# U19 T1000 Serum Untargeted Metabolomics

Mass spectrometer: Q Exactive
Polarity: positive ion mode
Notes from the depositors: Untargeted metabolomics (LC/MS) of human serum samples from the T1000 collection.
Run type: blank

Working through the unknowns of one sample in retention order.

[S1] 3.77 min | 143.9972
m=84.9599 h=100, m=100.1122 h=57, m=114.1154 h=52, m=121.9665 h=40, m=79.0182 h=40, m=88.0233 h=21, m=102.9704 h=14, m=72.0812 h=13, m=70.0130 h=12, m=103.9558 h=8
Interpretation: Low-mass fragments fit 79.0182 C5H3O+.

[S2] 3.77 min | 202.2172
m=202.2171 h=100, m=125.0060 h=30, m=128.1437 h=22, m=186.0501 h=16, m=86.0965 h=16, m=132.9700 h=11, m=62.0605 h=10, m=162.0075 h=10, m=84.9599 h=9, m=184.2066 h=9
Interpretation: Ion C12H28NO+, likely [M+H]+ of C12H27NO; structure open.

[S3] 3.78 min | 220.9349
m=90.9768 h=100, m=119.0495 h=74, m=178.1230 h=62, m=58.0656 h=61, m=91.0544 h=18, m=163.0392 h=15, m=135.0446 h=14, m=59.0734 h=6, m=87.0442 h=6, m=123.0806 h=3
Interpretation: Unknown.

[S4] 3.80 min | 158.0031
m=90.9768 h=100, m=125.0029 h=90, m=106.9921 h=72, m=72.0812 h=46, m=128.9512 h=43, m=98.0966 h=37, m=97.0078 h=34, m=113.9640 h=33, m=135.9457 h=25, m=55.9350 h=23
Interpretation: Unassigned.

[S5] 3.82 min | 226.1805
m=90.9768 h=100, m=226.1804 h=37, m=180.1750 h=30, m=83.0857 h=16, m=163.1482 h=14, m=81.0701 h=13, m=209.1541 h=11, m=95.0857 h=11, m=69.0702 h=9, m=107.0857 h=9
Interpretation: Ion formula probably C13H24NO2+.

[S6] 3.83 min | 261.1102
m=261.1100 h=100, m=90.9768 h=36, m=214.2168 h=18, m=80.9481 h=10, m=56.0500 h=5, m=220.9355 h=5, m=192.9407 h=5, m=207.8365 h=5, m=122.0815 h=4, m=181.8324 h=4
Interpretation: The ion is C13H18NaO4+. Another ion of the same compound would help confirm this.

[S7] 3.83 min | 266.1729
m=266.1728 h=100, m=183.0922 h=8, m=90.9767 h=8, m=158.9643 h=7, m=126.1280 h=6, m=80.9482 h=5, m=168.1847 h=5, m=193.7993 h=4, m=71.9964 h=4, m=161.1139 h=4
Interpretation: The ion is C13H25NNaO3+. Another ion of the same compound would help confirm this.

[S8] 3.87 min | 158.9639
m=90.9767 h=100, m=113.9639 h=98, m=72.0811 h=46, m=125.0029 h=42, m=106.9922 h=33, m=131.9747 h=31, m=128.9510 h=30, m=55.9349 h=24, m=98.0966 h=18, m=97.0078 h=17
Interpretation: Likely inorganic or metal-containing ion. A better scan would help confirm this. (p = 0.69)

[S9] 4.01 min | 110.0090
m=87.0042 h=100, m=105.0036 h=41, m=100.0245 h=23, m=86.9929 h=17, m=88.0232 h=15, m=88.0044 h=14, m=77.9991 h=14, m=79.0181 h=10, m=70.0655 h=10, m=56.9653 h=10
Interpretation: Probably not a sample metabolite as such: magnesium adduct ion, MgC3H4NO2+. (p = 0.94)

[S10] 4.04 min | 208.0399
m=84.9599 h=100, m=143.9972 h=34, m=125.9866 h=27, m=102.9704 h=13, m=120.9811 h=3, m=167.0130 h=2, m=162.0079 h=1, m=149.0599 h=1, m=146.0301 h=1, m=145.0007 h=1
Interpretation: Probably not a sample metabolite as such: calcium adduct ion, CaC7H10N3O2+. (p = 0.80)

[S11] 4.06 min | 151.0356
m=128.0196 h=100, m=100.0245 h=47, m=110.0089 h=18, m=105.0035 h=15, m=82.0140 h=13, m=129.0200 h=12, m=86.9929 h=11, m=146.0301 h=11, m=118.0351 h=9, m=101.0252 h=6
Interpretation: Probably not a sample metabolite as such: magnesium adduct ion, MgC5H7N2O2+. (p = 0.79)

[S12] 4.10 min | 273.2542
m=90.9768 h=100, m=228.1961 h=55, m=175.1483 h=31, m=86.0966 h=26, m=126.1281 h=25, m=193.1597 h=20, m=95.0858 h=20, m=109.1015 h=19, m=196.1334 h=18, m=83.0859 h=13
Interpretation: Mass differences fit C2H7N to 228.1961. Low-mass fragments fit 126.1281 C8H16N+, 109.1015 C8H13+, 95.0858 C7H11+, 86.0966 C5H12N+, 83.0859 C6H11+.

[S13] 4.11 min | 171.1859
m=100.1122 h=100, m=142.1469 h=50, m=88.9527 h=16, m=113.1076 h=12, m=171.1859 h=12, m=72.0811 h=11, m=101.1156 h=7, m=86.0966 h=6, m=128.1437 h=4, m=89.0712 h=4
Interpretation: Ion C10H23N2+, likely [M+H]+ of C10H22N2; structure open. (p = 0.89).
Peaks: 72.0811: C4H10N+ loss of C6H13N | 86.0966: C5H12N+ loss of C5H11N | 100.1122: C6H14N+ loss of C4H9N | 113.1076: C6H13N2+ loss of C4H10 | 128.1437: C8H18N+ loss of C2H5N | 171.1859: C10H23N2+ (precursor)
Structure candidates for C10H22N2 [M+H]+, most likely first: N,N,N',N'-tetraethylethene-1,2-diamine, CCN(C=CN(CC)CC)CC 17% | other 83%

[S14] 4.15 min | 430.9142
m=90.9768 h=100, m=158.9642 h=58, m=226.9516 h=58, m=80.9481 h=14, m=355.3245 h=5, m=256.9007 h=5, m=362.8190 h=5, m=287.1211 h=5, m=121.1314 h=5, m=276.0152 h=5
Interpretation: Probably not a sample metabolite as such: salt cluster ion, C6H6O12Na7+. (p = 0.84)

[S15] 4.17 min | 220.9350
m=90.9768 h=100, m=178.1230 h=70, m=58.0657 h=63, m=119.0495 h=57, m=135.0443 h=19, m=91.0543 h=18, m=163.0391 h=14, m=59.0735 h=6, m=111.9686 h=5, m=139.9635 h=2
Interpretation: Likely inorganic or metal-containing ion. A better scan would help confirm this. (p = 0.78)

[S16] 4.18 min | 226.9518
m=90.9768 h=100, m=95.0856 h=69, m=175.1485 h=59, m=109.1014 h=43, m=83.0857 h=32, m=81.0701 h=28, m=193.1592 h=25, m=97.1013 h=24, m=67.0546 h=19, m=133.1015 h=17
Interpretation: Probably not a sample metabolite as such: salt cluster ion, C3HO4F3Na3+. (p = 0.95)

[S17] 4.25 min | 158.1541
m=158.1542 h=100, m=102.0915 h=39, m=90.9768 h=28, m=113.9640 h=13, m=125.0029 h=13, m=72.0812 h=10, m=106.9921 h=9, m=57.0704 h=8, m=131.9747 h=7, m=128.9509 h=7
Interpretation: The ion is C9H20NO+.

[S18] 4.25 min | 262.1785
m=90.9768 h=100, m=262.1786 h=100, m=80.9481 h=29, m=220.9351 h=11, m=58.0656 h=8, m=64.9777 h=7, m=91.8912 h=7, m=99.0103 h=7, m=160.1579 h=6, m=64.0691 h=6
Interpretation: Likely inorganic or metal-containing ion. (p = 0.80)

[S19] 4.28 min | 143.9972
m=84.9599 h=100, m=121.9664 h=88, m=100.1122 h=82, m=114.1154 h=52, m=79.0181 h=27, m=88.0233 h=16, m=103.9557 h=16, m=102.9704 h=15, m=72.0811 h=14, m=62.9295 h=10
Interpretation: Low-mass fragments fit 79.0181 C5H3O+.

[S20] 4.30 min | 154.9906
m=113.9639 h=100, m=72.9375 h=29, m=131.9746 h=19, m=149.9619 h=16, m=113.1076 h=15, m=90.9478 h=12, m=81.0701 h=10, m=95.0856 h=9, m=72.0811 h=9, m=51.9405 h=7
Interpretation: Likely inorganic or metal-containing ion. (p = 0.80)

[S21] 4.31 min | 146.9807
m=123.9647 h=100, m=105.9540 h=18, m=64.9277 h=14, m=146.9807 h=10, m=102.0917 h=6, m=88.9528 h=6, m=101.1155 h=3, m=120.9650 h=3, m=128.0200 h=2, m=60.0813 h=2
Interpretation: Likely inorganic or metal-containing ion. (p = 0.80)

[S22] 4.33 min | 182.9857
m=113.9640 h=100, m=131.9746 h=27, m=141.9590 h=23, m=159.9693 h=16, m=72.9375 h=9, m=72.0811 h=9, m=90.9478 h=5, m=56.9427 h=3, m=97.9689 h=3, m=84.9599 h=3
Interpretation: Likely inorganic or metal-containing ion. (p = 0.80)

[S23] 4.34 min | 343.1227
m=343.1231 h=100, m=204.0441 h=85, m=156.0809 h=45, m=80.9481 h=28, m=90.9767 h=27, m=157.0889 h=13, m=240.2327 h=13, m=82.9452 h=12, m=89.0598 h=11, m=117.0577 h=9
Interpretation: Low-mass fragments fit 156.0809 C11H10N+, 89.0598 C4H9O2+.

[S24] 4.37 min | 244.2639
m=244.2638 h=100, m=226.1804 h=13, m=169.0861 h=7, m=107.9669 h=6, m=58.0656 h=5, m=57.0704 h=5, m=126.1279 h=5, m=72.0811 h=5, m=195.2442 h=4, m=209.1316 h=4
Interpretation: Ion C15H34NO+, likely [M+H]+ of C15H33NO; structure open.

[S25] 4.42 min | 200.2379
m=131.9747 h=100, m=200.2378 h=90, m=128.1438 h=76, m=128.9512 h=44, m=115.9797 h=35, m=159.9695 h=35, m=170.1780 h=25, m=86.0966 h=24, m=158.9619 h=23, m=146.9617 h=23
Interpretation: Ion formula probably C13H30N+. Some main peaks are unassigned, so the spectrum may be mixed.

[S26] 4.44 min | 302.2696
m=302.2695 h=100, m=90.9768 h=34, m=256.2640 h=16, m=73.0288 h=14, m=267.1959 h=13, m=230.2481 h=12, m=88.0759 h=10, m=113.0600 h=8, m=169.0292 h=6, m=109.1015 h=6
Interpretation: Ion formula probably C17H36NO3+.

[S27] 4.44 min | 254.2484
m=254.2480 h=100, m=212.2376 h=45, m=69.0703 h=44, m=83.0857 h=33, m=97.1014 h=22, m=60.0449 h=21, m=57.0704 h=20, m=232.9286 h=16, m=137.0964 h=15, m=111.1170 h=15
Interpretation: Ion C16H32NO+, likely [M+H]+ of C16H31NO; structure open. (p = 0.88).
Peaks: 57.0704: C4H9+ | 60.0449: C2H6NO+ | 69.0703: C5H9+ | 83.0857: C6H11+ | 97.1014: C7H13+ | 111.1170: C8H15+ | 137.0964: C9H13O+ | 212.2376: C14H30N+ loss of C2H2O | 254.2480: C16H32NO+ (precursor)
Structure candidates for C16H31NO [M+H]+, most likely first: N-[(E)-tetradec-2-enyl]acetamide, CCCCCCCCCCCC=CCNC(C)=O 22% | other 78%

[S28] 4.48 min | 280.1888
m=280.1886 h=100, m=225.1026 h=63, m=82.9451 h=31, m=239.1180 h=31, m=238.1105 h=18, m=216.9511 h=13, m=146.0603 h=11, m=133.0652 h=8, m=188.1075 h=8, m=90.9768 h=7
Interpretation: Unknown.

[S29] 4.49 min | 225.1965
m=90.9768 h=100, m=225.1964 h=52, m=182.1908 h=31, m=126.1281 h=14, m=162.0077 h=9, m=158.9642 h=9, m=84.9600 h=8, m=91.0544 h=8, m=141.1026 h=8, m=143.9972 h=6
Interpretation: The ion is C13H25N2O+. A better scan would help confirm this. Some main peaks are unassigned, so the spectrum may be mixed.

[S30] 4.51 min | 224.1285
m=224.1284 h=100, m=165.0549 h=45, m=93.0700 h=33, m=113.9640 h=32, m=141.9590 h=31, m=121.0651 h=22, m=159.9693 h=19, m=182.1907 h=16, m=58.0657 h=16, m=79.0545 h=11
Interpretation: The ion is C12H18NO3+.
